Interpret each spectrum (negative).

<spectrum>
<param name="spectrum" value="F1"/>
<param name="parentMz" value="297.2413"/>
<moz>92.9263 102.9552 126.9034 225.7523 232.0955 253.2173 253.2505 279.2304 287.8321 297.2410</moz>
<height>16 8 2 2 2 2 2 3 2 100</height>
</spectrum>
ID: Likely inorganic or metal-containing ion. A better scan would help confirm this. Estimated probability 0.78. It comes off at 19.3 min. Collision energy 25.

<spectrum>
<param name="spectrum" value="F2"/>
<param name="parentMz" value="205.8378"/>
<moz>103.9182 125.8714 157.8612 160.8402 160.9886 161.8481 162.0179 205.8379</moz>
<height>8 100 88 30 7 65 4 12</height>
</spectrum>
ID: Likely inorganic or metal-containing ion. Estimated probability 0.80. It comes off at 19.3 min. Collision energy 25.

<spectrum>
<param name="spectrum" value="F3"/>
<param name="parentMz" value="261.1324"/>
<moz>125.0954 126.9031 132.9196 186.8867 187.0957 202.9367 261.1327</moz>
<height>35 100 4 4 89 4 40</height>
<annotation>"C8H13O-" "" "" "" "C9H15O4- (C3H6O2 lost)" "" "precursor"</annotation>
</spectrum>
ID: Ion formula probably C12H21O6-. This spectrum alone may not be enough to confirm it. Estimated probability 0.53. It comes off at 19.3 min. Collision energy 25.

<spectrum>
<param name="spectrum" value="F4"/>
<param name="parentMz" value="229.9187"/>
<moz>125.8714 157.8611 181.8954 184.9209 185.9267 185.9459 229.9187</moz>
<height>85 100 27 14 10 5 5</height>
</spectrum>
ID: Likely inorganic or metal-containing ion. Estimated probability 0.80. The spectrum may be mixed. It comes off at 19.3 min. Collision energy 25.

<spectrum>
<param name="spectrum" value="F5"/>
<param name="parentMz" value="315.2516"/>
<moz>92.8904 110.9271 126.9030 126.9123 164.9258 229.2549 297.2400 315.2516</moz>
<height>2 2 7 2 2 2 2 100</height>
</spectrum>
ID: Ion formula probably C18H35O4-. A better scan would help confirm this. It comes off at 19.3 min. Collision energy 25.

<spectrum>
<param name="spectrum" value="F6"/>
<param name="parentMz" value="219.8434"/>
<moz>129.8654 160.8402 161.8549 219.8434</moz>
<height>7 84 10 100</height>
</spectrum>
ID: Likely inorganic or metal-containing ion. A better scan would help confirm this. Estimated probability 0.78. The spectrum may be mixed. It comes off at 19.3 min. Collision energy 25.

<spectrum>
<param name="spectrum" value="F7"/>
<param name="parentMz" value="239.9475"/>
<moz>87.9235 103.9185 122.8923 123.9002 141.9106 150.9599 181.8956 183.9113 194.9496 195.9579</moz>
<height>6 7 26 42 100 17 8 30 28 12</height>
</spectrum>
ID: Likely inorganic or metal-containing ion. Estimated probability 0.80. It comes off at 19.4 min. Collision energy 25.

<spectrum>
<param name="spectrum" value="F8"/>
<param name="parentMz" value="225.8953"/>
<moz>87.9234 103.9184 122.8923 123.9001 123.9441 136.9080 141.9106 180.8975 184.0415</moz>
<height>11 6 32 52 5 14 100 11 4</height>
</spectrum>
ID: Likely inorganic or metal-containing ion. Estimated probability 0.80. It comes off at 19.4 min. Collision energy 25.

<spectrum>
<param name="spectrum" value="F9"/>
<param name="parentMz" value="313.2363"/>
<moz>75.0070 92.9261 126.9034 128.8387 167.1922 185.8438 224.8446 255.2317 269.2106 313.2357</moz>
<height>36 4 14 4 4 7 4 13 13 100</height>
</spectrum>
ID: Ion formula probably C18H33O4-. A better scan would help confirm this. It comes off at 19.4 min. Collision energy 25.

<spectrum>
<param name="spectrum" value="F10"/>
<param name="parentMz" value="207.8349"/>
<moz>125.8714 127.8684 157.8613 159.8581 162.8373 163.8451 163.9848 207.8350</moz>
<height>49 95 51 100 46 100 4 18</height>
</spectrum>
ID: Likely inorganic or metal-containing ion. Estimated probability 0.80. It comes off at 19.4 min. Collision energy 25.

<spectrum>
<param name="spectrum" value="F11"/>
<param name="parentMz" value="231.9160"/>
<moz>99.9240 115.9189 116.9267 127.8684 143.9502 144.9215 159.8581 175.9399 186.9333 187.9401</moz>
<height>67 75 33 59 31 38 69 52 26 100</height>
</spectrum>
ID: Likely inorganic or metal-containing ion. Estimated probability 0.80. The spectrum may be mixed. It comes off at 19.4 min. Collision energy 25.

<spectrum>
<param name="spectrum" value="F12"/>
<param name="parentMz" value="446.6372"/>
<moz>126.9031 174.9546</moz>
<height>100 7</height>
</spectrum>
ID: Likely inorganic or metal-containing ion. Estimated probability 0.65. It comes off at 19.4 min. Collision energy 25.

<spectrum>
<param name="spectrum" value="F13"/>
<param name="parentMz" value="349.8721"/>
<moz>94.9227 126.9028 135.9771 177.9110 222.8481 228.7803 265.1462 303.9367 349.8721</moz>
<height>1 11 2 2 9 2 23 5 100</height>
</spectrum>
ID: Likely inorganic or metal-containing ion. Estimated probability 0.80. It comes off at 19.4 min. Collision energy 25.

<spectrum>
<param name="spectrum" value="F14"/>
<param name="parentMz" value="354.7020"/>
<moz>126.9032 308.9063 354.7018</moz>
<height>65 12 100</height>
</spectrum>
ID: Likely inorganic or metal-containing ion. Estimated probability 0.80. It comes off at 19.4 min. Collision energy 25.

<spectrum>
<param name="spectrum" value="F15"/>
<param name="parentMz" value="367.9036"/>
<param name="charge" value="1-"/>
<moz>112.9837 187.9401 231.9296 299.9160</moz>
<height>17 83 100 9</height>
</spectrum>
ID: Likely inorganic or metal-containing ion. Estimated probability 0.80. It comes off at 19.4 min. Collision energy 25.

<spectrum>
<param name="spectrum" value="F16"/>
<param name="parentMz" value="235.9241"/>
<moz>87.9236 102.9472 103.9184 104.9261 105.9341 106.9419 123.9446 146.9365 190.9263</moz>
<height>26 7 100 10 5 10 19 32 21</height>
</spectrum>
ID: Likely inorganic or metal-containing ion. Estimated probability 0.80. It comes off at 19.4 min. Collision energy 25.

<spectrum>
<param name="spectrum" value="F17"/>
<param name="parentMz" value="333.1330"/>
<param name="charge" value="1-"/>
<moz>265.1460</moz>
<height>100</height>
<annotation>"C12H25O4S- (CHNaO2 lost)"</annotation>
</spectrum>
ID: [M-H+HCOONa]- of C12H26O4S; a weak lead is Dodecyl sulfate, CCCCCCCCCCCCOS(=O)(=O)O or something close to it. Another ion of the same compound would help confirm this. Estimated probability 0.62. It comes off at 19.4 min. Collision energy 25.

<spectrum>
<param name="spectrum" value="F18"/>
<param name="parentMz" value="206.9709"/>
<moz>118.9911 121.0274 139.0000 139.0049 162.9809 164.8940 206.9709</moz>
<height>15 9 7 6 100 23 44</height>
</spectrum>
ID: Likely inorganic or metal-containing ion. Estimated probability 0.80. It comes off at 19.4 min. Collision energy 25.

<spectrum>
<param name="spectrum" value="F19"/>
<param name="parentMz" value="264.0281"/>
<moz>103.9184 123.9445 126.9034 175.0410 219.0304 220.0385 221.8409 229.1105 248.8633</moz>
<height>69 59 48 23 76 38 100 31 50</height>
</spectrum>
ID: Likely inorganic or metal-containing ion. Estimated probability 0.80. It comes off at 19.4 min. Collision energy 25.

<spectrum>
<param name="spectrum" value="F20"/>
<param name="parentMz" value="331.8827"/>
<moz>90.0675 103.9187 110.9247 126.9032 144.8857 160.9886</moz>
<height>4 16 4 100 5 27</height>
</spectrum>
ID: Likely inorganic or metal-containing ion. Estimated probability 0.80. It comes off at 19.4 min. Collision energy 25.

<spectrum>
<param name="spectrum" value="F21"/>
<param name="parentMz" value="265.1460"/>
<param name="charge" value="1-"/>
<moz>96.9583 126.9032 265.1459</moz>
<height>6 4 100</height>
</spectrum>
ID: Likely inorganic or metal-containing ion. Estimated probability 0.80. It comes off at 19.4 min. Collision energy 25.

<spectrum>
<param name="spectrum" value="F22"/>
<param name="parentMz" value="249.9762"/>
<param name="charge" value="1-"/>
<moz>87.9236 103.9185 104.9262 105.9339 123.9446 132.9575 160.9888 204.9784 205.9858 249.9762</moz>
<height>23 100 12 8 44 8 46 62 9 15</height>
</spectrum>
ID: Likely inorganic or metal-containing ion. Estimated probability 0.80. It comes off at 19.4 min. Collision energy 25.

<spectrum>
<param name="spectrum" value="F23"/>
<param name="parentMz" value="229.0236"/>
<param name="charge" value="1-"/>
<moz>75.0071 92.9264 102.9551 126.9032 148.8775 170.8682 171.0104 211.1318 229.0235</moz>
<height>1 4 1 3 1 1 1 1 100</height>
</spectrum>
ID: Likely inorganic or metal-containing ion. Estimated probability 0.80. It comes off at 19.4 min. Collision energy 25.

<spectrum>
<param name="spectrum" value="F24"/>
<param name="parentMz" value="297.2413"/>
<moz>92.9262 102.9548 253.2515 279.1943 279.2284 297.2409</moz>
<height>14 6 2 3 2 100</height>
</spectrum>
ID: Likely inorganic or metal-containing ion. Estimated probability 0.80. It comes off at 19.4 min. Collision energy 25.

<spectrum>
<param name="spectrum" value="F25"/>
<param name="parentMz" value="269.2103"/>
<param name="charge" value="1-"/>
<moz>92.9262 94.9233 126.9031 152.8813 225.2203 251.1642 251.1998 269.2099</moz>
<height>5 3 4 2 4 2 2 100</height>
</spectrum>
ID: Ion formula probably C16H29O3-. It comes off at 19.4 min. Collision energy 25.

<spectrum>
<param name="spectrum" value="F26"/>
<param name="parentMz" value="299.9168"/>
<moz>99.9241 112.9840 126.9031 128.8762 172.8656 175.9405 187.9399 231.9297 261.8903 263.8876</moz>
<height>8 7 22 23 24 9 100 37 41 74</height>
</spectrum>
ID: Likely inorganic or metal-containing ion. Estimated probability 0.80. It comes off at 19.4 min. Collision energy 25.

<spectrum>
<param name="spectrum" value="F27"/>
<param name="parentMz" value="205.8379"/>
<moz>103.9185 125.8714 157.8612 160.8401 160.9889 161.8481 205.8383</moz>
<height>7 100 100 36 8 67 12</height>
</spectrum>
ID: Likely inorganic or metal-containing ion. Estimated probability 0.80. It comes off at 19.4 min. Collision energy 25.

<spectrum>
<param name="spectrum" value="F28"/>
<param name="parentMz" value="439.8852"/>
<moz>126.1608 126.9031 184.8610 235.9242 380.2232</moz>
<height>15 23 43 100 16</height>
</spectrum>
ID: Likely inorganic or metal-containing ion. Estimated probability 0.65. It comes off at 19.4 min. Collision energy 25.

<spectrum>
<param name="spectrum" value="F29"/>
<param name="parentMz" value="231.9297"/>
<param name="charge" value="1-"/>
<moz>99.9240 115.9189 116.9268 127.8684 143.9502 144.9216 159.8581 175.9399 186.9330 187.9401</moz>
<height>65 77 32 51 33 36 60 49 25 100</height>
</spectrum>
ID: Likely inorganic or metal-containing ion. Estimated probability 0.80. It comes off at 19.4 min. Collision energy 25.

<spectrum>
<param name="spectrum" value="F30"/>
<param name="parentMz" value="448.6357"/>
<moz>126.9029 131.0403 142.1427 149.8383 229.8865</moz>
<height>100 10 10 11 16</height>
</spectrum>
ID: Likely inorganic or metal-containing ion. Estimated probability 0.65. It comes off at 19.5 min. Collision energy 25.

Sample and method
Species: Mus musculus
Mass spectrometer: Thermo Q Exactive Plus Orbitrap
Preparation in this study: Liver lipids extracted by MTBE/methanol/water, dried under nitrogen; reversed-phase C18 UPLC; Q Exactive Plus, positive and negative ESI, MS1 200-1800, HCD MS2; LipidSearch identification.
Sample metadata: time: 16 weeks; genotype: wild type; method: negative mode, reversed phase C18; treatment: high-fat diet; material: liver
Data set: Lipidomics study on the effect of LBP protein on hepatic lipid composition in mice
